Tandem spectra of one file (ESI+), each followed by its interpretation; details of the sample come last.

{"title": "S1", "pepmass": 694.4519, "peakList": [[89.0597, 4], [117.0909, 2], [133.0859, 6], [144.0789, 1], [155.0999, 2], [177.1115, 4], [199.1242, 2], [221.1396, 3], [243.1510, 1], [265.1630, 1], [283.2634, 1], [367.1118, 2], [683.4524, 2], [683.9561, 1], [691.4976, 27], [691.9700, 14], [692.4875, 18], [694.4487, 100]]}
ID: Small ions: 133.0859 C6H13O3+, 117.0909 C6H13O2+, 89.0597 C4H9O2+. Commonly read as 133.0859 (polyethylene glycol unit), 89.0597 (polyethylene glycol unit), though other structures fit. No formula scored well. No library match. Retention time: 7.4 min.

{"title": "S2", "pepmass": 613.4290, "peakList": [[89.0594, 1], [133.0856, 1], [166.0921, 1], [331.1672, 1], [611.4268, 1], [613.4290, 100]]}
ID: Ion C32H62NaO9+, likely [M+Na]+ of C32H62O9; structure open. Class: Fatty Acyls. This scan alone may not settle the call. Retention time: 7.5 min.
Possible structures for C32H62O9 [M+Na]+ (probability): CCCCCCCCC=CCCCCCCCC(=O)OCCOCCOCCOCCOCCOCCOCCO (in silico): 13%; other: 87%

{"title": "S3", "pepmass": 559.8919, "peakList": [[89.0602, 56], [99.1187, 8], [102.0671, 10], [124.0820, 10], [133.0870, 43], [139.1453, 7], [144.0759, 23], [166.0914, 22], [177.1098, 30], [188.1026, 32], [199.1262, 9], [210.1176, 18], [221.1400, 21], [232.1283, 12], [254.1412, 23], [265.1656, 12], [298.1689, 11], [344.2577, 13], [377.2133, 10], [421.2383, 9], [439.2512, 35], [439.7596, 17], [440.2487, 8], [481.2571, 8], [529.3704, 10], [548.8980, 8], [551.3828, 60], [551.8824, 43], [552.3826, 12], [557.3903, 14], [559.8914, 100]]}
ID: Small ions: 144.0759 C5H10N3O2+, 89.0602 C4H9O2+. Commonly read as 89.0602 (polyethylene glycol unit), though other structures fit. No formula scored well. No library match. Retention time: 7.5 min.

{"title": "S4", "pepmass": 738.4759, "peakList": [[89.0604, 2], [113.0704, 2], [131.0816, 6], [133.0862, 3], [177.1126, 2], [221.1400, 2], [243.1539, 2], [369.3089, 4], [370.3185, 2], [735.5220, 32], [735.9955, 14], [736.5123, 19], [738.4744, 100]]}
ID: Small ions: 133.0862 C6H13O3+, 131.0816 C5H11N2O2+, 113.0704 C5H9N2O+. No formula scored well. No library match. Retention time: 7.3 min.

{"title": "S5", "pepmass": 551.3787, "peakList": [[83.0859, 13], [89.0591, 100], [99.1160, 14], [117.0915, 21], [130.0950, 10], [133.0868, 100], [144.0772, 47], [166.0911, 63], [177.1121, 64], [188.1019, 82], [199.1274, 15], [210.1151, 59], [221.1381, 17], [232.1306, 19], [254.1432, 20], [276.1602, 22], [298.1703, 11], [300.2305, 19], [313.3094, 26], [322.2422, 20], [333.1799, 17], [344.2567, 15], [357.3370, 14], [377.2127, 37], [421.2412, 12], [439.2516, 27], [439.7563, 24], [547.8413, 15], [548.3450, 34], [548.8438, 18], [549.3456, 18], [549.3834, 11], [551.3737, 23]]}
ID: Small ions: 117.0915 C6H13O2+, 99.1160 C7H15+, 89.0591 C4H9O2+, 83.0859 C6H11+. Commonly read as 89.0591 (polyethylene glycol unit), though other structures fit. No formula scored well. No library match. Retention time: 7.5 min.

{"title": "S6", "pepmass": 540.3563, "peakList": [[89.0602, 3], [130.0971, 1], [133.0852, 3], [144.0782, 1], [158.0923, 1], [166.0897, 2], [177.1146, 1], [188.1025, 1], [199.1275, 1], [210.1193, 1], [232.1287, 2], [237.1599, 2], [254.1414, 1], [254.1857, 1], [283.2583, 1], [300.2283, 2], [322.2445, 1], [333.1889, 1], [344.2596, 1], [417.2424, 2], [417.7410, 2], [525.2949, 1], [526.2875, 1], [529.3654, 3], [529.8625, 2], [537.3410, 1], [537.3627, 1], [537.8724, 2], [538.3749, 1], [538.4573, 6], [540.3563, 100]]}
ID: Small ions: 158.0923 C6H12N3O2+, 130.0971 C5H12N3O+, 89.0602 C4H9O2+. Commonly read as 89.0602 (polyethylene glycol unit), though other structures fit. No formula scored well. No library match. Retention time: 7.5 min.

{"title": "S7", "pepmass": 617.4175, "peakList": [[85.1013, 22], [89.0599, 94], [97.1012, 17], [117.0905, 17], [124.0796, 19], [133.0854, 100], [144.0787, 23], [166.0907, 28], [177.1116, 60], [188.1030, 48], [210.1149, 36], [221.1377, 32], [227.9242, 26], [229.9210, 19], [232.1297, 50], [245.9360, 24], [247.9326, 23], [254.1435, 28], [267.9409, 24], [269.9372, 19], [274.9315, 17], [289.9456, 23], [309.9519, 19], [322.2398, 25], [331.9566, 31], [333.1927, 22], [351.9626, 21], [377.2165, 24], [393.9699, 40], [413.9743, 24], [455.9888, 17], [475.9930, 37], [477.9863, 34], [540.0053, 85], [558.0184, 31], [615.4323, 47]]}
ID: Small ions: 97.1012 C7H13+, 89.0599 C4H9O2+, 85.1013 C6H13+. Commonly read as 89.0599 (polyethylene glycol unit), though other structures fit. No formula scored well. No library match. Retention time: 7.4 min.

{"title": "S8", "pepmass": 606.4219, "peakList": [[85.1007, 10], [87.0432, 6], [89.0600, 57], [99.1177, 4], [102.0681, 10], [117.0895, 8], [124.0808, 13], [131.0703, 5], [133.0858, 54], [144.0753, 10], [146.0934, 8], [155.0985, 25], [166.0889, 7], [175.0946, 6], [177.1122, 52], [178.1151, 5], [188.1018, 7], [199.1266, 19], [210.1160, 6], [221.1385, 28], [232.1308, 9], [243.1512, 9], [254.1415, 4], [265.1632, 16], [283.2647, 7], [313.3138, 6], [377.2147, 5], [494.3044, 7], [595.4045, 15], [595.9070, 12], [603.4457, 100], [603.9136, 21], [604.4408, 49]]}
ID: Small ions: 133.0858 C6H13O3+, 131.0703 C6H11O3+, 89.0600 C4H9O2+, 85.1007 C6H13+. Commonly read as 133.0858 (polyethylene glycol unit), 89.0600 (polyethylene glycol unit), though other structures fit. No formula scored well. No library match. Retention time: 7.4 min.

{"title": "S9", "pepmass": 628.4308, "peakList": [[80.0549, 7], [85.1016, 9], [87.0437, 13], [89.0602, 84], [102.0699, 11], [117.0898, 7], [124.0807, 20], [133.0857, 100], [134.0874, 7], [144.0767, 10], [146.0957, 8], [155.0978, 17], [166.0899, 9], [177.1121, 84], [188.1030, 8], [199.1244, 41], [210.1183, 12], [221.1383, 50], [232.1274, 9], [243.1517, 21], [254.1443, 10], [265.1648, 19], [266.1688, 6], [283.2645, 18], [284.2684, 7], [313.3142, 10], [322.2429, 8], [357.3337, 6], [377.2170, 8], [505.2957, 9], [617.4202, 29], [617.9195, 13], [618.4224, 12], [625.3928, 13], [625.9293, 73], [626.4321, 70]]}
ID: Small ions: 146.0957 C10H12N+, 144.0767 C5H10N3O2+, 133.0857 C6H13O3+, 89.0602 C4H9O2+, 87.0437 C4H7O2+, 85.1016 C6H13+. Commonly read as 133.0857 (polyethylene glycol unit), 89.0602 (polyethylene glycol unit), though other structures fit. No formula scored well. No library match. Retention time: 7.4 min.

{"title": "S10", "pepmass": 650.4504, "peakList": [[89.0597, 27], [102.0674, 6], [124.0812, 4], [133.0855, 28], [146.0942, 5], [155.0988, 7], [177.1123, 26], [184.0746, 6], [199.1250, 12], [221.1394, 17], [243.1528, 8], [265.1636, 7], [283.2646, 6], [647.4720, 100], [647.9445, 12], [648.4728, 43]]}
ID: Small ions: 133.0855 C6H13O3+, 89.0597 C4H9O2+. Commonly read as 133.0855 (polyethylene glycol unit), 89.0597 (polyethylene glycol unit), though other structures fit. No formula scored well. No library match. Retention time: 7.4 min.

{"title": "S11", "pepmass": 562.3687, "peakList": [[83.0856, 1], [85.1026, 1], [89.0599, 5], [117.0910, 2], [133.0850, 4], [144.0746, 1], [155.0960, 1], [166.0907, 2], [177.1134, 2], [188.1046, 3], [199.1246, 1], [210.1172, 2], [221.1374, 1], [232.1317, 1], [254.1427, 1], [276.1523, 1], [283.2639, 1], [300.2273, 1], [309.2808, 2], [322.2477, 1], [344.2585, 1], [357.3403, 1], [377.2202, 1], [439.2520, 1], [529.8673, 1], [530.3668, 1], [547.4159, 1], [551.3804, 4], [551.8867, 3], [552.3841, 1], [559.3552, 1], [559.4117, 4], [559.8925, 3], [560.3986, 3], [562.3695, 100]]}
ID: Small ions: 117.0910 C6H13O2+, 89.0599 C4H9O2+, 83.0856 C6H11+. Commonly read as 89.0599 (polyethylene glycol unit), though other structures fit. No formula scored well. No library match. Retention time: 7.5 min.

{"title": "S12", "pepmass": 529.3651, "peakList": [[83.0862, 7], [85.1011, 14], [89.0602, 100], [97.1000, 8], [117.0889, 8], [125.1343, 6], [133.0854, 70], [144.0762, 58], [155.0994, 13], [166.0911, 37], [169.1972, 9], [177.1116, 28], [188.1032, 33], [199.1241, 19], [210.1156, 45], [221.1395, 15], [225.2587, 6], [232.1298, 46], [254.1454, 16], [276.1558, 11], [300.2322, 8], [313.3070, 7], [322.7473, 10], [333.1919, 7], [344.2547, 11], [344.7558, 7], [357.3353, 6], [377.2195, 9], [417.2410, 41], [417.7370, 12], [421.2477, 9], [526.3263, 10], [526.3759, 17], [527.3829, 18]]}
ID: Small ions: 144.0762 C5H10N3O2+, 89.0602 C4H9O2+, 85.1011 C6H13+. Commonly read as 89.0602 (polyethylene glycol unit), though other structures fit. No formula scored well. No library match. Retention time: 7.5 min.

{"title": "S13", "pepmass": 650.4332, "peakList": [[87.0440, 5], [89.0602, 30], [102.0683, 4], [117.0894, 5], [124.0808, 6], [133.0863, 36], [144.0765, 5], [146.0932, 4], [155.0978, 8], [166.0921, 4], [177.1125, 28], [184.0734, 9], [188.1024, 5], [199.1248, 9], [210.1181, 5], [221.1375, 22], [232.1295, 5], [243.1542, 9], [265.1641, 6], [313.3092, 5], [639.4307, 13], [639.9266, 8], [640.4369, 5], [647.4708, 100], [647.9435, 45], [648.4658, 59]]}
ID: Small ions: 144.0765 C5H10N3O2+, 133.0863 C6H13O3+, 89.0602 C4H9O2+. Commonly read as 133.0863 (polyethylene glycol unit), 89.0602 (polyethylene glycol unit), though other structures fit. No formula scored well. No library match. Retention time: 7.4 min.

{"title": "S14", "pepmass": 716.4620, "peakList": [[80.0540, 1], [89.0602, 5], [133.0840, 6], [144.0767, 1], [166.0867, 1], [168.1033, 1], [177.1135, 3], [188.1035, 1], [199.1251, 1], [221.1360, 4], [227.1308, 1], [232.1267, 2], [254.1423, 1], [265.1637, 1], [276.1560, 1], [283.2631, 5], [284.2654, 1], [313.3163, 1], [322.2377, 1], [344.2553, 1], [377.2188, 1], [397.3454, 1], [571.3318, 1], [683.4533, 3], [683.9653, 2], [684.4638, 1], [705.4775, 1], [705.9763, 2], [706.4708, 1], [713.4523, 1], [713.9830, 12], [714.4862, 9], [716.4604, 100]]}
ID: Tentative composition C34H70NO12S+. This scan alone may not settle the call. Retention time: 7.4 min.

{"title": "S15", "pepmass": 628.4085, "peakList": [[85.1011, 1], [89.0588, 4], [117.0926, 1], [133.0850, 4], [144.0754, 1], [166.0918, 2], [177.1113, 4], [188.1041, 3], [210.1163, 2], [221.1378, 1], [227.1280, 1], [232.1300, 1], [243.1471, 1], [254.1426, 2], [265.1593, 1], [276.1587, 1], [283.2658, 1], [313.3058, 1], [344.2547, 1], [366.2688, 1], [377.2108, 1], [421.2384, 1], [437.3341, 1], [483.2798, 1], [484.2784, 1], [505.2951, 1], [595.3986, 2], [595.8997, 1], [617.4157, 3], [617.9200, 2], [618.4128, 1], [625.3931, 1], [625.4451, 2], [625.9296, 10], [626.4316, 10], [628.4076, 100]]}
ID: Tentative composition C30H62NO10S+. This scan alone may not settle the call. Retention time: 7.4 min.

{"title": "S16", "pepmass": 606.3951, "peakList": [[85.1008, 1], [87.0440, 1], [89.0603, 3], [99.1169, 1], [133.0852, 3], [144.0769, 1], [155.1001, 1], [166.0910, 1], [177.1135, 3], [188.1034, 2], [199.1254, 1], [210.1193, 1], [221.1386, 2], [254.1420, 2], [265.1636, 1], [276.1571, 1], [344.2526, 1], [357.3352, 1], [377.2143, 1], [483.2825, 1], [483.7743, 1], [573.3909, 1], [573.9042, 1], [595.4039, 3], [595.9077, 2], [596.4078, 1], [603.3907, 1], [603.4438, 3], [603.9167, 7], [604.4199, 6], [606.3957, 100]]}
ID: Small ions: 99.1169 C7H15+, 87.0440 C4H7O2+, 85.1008 C6H13+. No formula scored well. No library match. Retention time: 7.5 min.
